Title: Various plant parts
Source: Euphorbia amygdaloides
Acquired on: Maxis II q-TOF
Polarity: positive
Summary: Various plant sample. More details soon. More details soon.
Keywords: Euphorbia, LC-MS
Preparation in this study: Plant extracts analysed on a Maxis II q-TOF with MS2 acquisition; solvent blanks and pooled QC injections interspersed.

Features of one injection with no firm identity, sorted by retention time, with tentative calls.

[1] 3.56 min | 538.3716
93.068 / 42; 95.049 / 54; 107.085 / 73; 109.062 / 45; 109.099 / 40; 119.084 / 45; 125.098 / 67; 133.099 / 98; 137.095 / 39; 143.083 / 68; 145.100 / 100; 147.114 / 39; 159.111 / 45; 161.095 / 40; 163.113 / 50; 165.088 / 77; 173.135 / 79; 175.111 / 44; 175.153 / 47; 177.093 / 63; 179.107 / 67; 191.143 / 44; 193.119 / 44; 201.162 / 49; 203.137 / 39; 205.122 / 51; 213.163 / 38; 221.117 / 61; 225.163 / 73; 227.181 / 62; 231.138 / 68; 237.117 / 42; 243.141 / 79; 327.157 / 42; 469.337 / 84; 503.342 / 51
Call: Tentative composition C30H52NO7+.

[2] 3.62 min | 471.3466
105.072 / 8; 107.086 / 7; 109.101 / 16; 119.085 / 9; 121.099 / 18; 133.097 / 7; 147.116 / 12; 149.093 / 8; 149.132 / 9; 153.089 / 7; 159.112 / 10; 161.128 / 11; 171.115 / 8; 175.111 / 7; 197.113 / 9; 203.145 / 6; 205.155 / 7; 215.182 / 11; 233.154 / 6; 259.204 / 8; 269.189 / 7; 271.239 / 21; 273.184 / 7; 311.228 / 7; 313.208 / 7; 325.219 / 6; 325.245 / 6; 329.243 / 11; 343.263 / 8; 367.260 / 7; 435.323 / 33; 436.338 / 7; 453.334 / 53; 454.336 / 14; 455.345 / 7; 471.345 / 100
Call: Composition C30H47O4+; not identified further.

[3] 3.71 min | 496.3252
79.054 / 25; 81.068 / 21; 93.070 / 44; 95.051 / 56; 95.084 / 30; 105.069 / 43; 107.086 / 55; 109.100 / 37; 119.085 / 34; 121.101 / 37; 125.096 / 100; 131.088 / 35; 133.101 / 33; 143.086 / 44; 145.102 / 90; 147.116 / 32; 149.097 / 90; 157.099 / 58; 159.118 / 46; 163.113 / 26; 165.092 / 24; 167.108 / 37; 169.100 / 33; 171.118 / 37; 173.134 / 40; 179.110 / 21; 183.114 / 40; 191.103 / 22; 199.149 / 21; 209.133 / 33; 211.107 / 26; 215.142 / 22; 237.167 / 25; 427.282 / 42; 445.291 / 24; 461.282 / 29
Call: Fragments with one fitting formula: 169.100 C13H13+, 147.116 C11H15+, 119.085 C9H11+, 109.100 C8H13+, 107.086 C8H11+, 105.069 C8H9+, 95.084 C7H11+, 93.070 C7H9+, 79.054 C6H7+.

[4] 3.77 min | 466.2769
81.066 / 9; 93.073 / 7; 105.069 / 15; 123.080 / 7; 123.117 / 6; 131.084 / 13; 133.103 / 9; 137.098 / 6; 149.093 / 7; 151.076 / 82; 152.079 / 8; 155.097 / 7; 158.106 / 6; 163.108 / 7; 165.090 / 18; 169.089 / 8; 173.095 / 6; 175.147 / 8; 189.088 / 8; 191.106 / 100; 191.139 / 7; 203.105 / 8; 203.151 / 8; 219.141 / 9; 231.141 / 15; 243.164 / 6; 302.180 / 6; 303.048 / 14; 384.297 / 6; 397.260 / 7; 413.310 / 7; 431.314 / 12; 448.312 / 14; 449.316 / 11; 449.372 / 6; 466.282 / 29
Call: Fragments with one fitting formula: 131.084 C10H11+, 123.117 C9H15+, 123.080 C8H11O+, 105.069 C8H9+.

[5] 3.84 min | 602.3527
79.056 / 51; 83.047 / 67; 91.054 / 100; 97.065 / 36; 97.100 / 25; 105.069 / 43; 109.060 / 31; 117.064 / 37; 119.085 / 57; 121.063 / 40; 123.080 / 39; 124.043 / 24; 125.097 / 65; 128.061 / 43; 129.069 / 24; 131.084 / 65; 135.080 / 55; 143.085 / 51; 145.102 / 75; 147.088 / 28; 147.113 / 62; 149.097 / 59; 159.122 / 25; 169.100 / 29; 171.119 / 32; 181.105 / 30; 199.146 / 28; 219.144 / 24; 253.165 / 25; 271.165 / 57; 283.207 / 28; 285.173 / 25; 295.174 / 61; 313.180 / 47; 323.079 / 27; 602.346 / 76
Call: Fragments with one fitting formula: 169.100 C13H13+, 143.085 C11H11+, 135.080 C9H11O+, 131.084 C10H11+, 129.069 C10H9+, 123.080 C8H11O+, 119.085 C9H11+, 105.069 C8H9+, 97.065 C6H9O+, 91.054 C7H7+. Often a marker: 91.054 (benzyl or tropylium); isomers are possible.

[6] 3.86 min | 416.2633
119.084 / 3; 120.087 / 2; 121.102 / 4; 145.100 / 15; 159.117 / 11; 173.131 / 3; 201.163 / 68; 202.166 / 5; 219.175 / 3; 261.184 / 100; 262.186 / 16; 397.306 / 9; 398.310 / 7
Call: Ion C21H38NO7+, likely [M+NH4]+ of C21H34O7; structure open.

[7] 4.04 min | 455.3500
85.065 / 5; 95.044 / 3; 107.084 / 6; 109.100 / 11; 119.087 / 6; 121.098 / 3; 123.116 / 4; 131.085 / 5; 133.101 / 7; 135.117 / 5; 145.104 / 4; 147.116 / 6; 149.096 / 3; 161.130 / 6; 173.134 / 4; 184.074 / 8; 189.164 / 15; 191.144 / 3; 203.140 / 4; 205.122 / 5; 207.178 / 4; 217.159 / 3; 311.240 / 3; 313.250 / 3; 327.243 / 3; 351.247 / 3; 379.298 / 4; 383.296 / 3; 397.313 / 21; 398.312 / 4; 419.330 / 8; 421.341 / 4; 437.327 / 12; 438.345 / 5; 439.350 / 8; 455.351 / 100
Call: Fragments with one fitting formula: 147.116 C11H15+, 135.117 C10H15+, 131.085 C10H11+, 123.116 C9H15+, 109.100 C8H13+, 107.084 C8H11+, 85.065 C5H9O+.

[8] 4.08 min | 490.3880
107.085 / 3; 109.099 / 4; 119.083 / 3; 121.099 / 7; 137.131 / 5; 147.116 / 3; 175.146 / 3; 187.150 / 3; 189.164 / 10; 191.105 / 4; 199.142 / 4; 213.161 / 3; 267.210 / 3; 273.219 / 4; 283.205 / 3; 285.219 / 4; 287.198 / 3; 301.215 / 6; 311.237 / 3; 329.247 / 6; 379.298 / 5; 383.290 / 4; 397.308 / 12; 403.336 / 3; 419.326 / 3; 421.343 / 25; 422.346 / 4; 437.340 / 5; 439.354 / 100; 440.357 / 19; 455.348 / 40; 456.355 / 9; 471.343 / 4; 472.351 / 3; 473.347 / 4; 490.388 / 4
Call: Ion C30H52NO4+, likely [M+NH4]+ of C30H48O4; structure open.

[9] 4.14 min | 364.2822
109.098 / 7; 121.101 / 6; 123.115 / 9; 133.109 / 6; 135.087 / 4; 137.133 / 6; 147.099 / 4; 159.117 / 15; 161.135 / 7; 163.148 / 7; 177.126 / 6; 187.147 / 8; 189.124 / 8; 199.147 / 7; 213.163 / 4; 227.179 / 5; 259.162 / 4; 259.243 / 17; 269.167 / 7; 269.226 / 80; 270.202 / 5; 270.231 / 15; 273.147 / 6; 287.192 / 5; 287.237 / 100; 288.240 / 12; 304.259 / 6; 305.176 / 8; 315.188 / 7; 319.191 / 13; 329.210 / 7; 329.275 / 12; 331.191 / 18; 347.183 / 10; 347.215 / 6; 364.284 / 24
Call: Fragments with one fitting formula: 163.148 C12H19+.

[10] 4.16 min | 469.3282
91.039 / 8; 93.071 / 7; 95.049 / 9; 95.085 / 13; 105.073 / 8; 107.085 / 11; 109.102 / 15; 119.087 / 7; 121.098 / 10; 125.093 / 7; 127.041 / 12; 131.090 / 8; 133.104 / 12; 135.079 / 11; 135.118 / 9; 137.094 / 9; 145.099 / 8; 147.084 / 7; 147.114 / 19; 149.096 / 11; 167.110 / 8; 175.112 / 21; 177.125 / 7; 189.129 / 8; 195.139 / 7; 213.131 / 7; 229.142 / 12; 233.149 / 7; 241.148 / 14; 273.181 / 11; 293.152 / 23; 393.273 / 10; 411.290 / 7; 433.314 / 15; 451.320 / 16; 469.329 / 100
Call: Tentative composition C30H45O4+. A better scan would help confirm this.

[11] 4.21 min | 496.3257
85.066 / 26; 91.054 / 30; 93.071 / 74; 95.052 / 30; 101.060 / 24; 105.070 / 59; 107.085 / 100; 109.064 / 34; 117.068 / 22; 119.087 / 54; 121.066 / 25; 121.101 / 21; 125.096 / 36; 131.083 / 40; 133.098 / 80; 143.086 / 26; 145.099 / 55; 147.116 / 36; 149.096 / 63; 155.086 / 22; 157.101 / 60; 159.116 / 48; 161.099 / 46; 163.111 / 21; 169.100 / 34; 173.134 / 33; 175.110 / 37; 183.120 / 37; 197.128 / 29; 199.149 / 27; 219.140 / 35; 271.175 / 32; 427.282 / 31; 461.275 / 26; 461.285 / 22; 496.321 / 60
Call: Fragments with one fitting formula: 169.100 C13H13+, 163.111 C11H15O+, 159.116 C12H15+, 157.101 C12H13+, 147.116 C11H15+, 125.096 C8H13O+, 109.064 C7H9O+, 107.085 C8H11+, 105.070 C8H9+, 91.054 C7H7+. Often a marker: 91.054 (benzyl or tropylium); isomers are possible.

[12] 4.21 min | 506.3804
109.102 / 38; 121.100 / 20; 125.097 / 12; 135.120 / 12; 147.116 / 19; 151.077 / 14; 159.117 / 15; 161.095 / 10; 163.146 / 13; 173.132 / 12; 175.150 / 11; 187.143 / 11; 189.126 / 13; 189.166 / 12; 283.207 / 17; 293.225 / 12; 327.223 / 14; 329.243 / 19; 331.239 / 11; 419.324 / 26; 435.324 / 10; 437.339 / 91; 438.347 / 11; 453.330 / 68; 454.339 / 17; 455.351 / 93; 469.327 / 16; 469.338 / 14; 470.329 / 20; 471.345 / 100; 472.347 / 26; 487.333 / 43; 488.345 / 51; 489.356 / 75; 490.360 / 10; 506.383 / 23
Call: Fragments with one fitting formula: 173.132 C13H17+, 147.116 C11H15+.

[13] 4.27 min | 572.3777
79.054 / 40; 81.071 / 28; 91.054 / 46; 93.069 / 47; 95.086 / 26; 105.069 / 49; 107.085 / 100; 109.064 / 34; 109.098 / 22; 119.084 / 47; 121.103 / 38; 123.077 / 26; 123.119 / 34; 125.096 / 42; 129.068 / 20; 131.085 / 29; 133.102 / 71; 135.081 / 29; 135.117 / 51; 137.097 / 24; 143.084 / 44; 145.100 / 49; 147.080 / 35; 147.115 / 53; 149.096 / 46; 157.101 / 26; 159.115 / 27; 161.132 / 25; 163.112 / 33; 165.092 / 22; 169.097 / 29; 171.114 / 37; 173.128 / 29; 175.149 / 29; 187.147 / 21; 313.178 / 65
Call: Ion C30H54NO9+, likely [M+NH4]+ of C30H50O9; structure open.
Assigned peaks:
79.054 = C6H7+
91.054 = C7H7+
93.069 = C7H9+
95.086 = C7H11+
105.069 = C8H9+
107.085 = C8H11+
109.064 = C7H9O+
119.084 = C9H11+
125.096 = C8H13O+
129.068 = C10H9+
131.085 = C10H11+
135.117 = C10H15+
143.084 = C11H11+
145.100 = C11H13+
147.080 = C10H11O+
149.096 = C10H13O+
157.101 = C12H13+
163.112 = C11H15O+
187.147 = C14H19+
313.178 = C20H25O3+

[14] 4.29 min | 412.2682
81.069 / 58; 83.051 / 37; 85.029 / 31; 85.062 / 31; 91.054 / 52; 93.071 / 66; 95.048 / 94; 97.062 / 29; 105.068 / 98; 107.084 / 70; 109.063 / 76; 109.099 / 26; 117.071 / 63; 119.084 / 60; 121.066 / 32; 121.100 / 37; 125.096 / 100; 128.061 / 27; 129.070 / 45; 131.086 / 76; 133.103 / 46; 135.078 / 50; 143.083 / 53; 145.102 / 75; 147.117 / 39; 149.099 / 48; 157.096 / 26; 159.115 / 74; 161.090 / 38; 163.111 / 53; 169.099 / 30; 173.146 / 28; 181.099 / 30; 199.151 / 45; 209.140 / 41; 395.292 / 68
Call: Composition C22H38NO6+; not identified further.

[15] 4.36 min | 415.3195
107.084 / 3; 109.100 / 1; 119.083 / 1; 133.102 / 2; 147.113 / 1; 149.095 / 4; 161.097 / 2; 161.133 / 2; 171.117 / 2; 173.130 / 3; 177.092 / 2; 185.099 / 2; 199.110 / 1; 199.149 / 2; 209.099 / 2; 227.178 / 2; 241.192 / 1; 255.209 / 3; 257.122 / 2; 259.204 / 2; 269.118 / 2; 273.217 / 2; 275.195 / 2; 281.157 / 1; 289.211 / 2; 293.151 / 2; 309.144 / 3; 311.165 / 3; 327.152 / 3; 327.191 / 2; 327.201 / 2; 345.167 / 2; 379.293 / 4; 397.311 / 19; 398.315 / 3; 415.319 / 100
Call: Composition C27H43O3+; not identified further.

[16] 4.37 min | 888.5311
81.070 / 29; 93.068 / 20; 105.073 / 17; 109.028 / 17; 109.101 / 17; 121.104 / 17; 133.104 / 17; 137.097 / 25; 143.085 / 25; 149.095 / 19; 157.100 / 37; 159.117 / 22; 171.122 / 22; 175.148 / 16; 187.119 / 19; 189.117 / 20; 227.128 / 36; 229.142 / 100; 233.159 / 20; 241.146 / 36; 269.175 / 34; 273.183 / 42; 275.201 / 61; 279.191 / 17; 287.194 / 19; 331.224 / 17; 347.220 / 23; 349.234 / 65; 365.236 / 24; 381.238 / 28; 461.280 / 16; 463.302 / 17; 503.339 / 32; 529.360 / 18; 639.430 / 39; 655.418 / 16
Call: Tentative composition C45H78NO16+.
Assigned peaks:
81.070 = C6H9+
109.028 = C6H5O2+
109.101 = C8H13+
143.085 = C11H11+
149.095 = C10H13O+
157.100 = C12H13+
175.148 = C13H19+
227.128 = C12H19O4+
229.142 = C12H21O4+
241.146 = C16H19NO+•
269.175 = C18H23NO+•
273.183 = C18H25O2+
331.224 = C21H31O3+
347.220 = C21H31O4+
349.234 = C21H33O4+
461.280 = C34H37O+
463.302 = C27H43O6+
529.360 = C28H51NO8+•
